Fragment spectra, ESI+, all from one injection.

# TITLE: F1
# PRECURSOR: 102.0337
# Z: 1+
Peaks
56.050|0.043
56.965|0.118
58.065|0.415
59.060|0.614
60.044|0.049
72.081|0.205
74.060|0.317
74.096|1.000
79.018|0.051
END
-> Not annotated. Retention 455 s.

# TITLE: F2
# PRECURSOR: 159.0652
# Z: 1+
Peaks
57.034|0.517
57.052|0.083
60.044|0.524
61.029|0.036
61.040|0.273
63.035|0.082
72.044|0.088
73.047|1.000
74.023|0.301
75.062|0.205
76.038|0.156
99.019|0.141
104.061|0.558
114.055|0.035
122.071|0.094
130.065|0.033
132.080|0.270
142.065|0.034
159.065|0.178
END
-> Ion formula probably C7H11O4+. Much of the strong signal is not assigned to this ion. Retention 387 s.

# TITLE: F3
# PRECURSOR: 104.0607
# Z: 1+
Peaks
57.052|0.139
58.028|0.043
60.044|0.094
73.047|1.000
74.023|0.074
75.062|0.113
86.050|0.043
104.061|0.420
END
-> Likely siloxane background ion. Confidence 0.95. Retention 389 s.

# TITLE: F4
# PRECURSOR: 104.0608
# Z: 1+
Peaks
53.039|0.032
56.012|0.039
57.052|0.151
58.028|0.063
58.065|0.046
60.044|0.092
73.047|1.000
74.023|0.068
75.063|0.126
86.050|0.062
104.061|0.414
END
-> Likely siloxane background ion. Confidence 0.95. Retention 368 s.

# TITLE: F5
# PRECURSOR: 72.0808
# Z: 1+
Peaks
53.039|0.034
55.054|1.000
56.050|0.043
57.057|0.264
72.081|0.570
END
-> Composition C4H10N+; not identified further. Confidence 1.00. Retention 470 s.
Fragment ions: 55.054 C4H7+ (loss of NH3); 56.050 C3H6N+ (loss of CH4); 72.081 C4H10N+ precursor

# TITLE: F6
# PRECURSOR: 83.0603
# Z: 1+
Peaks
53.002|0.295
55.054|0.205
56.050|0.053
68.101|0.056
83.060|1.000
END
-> Ion C4H7N2+, likely [M+H]+ of C4H6N2; structure open. Retention 439 s.

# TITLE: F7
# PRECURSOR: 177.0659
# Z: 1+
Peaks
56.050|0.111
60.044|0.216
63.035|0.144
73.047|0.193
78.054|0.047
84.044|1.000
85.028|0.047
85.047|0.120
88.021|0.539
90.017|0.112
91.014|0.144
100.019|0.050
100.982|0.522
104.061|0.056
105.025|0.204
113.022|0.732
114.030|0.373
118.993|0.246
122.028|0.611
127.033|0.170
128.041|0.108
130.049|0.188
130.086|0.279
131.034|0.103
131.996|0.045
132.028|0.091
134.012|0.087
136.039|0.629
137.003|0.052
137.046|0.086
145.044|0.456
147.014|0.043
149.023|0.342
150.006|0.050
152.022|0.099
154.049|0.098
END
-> By mass alone: 137.046 C5H5N4O+, 84.044 C4H6NO+, 56.050 C3H6N+. Retention 380 s.

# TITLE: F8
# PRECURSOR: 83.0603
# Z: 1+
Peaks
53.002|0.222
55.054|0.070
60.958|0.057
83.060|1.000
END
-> Composition C4H7N2+; not identified further. Retention 480 s.

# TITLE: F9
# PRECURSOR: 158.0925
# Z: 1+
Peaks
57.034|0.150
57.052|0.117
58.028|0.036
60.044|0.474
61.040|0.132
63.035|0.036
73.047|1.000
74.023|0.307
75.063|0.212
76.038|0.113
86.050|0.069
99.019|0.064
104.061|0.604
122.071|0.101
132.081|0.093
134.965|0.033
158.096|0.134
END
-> Precursor loses 2 H2O to 122.071, 3 H2O to 104.061. By mass alone: 99.019 C3H3N2O2+, 57.034 C3H5O+. Retention 387 s.

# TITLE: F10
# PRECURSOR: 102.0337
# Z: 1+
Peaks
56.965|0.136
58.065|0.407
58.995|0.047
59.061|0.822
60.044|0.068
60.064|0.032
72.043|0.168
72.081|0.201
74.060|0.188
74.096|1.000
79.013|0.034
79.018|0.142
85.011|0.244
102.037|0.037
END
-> Unknown. Retention 386 s.

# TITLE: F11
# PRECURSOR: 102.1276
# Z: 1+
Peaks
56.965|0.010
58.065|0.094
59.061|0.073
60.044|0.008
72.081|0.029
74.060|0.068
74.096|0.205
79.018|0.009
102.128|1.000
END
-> Likely Triethylamine, CCN(CC)CC (C6H15N, [M+H]+). Confidence 0.74. Retention 450 s.
Structure candidates for C6H15N [M+H]+, most likely first: Triethylamine, CCN(CC)CC: 0.74; other: 0.26
Fragment ions: 58.065 C3H8N+ (loss of C3H8); 72.081 C4H10N+ (loss of C2H6); 74.096 C4H12N+ (loss of C2H4); 102.128 C6H16N+ precursor

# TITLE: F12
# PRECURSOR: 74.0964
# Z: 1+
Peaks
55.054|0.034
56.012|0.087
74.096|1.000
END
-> Composition C4H12N+; not identified further. This scan alone may not settle the call. Retention 383 s.

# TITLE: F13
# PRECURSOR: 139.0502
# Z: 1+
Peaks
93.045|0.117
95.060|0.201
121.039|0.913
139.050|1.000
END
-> Likely Urocanic acid, O=C(O)C=Cc1cnc[nH]1 (C6H6N2O2, [M+H]+). Class: Azoles. Confidence 0.81. Retention 435 s.
Structure candidates for C6H6N2O2 [M+H]+, most likely first: Urocanic acid, O=C(O)C=Cc1cnc[nH]1: 0.81; other: 0.19
Fragment ions: 93.045 C5H5N2+ (loss of CH2O2); 95.060 C5H7N2+ (loss of CO2); 121.039 C6H5N2O+ (loss of H2O); 139.050 C6H7N2O2+ precursor

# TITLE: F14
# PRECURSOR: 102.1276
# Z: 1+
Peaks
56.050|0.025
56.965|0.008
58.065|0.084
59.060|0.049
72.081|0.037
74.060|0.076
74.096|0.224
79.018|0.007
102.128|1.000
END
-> Likely Triethylamine, CCN(CC)CC (C6H15N, [M+H]+). Class: Organonitrogen compounds. Confidence 0.75. Retention 428 s.
Structure candidates for C6H15N [M+H]+, most likely first: Triethylamine, CCN(CC)CC: 0.75; other: 0.25
Fragment ions: 58.065 C3H8N+ (loss of C3H8); 72.081 C4H10N+ (loss of C2H6); 74.096 C4H12N+ (loss of C2H4); 102.128 C6H16N+ precursor

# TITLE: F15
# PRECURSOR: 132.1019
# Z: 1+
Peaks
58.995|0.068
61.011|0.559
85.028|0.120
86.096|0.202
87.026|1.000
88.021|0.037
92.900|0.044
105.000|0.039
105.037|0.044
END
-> Ion C6H14NO2+, likely [M+H]+ of C6H13NO2; structure open. Much of the strong signal is not assigned to this ion. Retention 422 s.

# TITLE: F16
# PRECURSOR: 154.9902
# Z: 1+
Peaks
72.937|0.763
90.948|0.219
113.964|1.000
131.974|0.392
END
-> Likely inorganic or metal-containing ion. Confidence 0.80. Retention 368 s.

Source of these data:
Organism or sample type: Mus musculus
Preparation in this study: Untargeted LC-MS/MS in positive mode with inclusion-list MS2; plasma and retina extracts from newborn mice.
Study design: Study of how hypoxia-inducible factor 1 mediated protection against oxygen-induced retinopathy in newborn mice involves serine and 1-carbon metabolism. Untargeted metabolite profiling compares mice given a hypoxia mimetic with controls, in plasma and retina.
Method: positive mode LC-MS/MS
Material: retina
Project: MetaboLights MTBLS856 - GNPS Serine and 1-carbon metabolism are required for HIF-mediated protection against retinopathy of prematurity.
Tags: GNPS Metabolomics MetaboLights
